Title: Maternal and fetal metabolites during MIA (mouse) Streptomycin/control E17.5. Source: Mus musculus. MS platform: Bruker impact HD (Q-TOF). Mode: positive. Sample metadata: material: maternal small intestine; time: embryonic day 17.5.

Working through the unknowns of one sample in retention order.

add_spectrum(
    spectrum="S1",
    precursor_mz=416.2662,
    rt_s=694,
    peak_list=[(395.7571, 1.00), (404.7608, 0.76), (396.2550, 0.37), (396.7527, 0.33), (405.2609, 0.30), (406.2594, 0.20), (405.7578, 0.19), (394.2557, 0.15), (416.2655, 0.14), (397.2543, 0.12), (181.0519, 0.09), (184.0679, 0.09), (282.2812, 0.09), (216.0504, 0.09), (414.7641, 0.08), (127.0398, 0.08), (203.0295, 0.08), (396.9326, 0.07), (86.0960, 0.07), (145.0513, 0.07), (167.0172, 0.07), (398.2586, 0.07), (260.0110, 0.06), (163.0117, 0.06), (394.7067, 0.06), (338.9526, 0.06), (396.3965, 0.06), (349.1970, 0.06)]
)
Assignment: Fragments with one fitting formula: 127.0398 C6H7O3+, 86.0960 C5H12N+. No confident formula. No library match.

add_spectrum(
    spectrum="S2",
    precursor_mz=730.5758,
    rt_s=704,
    peak_list=[(184.0746, 1.00, "C5H15NO4P+"), (589.5538, 0.09, "C39H73O3+"), (730.5749, 0.06, "C41H81NO7P+ (precursor)"), (125.0016, 0.04), (185.0753, 0.03), (728.5164, 0.02), (590.5496, 0.02)]
)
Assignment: The ion is C41H81NO7P+. Class: Glycerophospholipids. This scan alone may not settle the call.

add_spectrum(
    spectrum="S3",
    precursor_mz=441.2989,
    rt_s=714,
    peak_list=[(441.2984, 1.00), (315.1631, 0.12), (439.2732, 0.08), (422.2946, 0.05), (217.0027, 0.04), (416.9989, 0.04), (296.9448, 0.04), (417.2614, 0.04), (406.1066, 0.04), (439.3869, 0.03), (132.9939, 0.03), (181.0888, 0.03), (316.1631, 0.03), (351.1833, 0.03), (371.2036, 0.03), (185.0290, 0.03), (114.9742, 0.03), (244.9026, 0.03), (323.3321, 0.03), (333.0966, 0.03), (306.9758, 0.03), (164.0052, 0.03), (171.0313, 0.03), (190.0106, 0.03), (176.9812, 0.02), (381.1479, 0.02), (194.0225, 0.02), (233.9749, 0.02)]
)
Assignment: Ion formula probably C26H42NaO4+. This scan alone may not settle the call.
